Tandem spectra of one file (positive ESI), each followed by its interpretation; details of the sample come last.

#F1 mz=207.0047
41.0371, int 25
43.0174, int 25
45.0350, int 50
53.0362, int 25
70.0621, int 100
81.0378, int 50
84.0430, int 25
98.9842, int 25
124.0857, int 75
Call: By mass alone: 43.0174 C2H3O+, 41.0371 C3H5+. The spectrum may be mixed. Retention 480 s.

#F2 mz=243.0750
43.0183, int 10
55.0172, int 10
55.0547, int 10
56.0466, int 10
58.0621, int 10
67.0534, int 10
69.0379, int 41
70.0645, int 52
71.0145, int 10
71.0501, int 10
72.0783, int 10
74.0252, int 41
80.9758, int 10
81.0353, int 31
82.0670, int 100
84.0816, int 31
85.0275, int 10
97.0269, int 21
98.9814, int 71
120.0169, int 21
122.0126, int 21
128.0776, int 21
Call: By mass alone: 84.0816 C5H10N+, 71.0501 C4H7O+, 70.0645 C4H8N+, 55.0547 C4H7+, 55.0172 C3H3O+, 43.0183 C2H3O+. Possible markers: 84.0816 (lysine or pipecolate immonium), 70.0645 (proline immonium). Retention 480 s.

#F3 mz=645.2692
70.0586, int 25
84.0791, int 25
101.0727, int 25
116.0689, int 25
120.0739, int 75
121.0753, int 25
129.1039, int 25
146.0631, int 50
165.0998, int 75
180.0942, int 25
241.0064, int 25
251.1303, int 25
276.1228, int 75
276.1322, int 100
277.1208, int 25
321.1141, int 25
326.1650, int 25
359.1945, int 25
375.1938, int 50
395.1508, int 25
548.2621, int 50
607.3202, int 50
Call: By mass alone: 116.0689 C5H10NO2+, 84.0791 C5H10N+. Possible markers: 84.0791 (lysine or pipecolate immonium). Retention 481 s.

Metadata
Sample origin: Homo sapiens
Acquired on: ABI Sciex 6600 TripleTOF
Material: Cultured cells
Genotype: wild type
Strain: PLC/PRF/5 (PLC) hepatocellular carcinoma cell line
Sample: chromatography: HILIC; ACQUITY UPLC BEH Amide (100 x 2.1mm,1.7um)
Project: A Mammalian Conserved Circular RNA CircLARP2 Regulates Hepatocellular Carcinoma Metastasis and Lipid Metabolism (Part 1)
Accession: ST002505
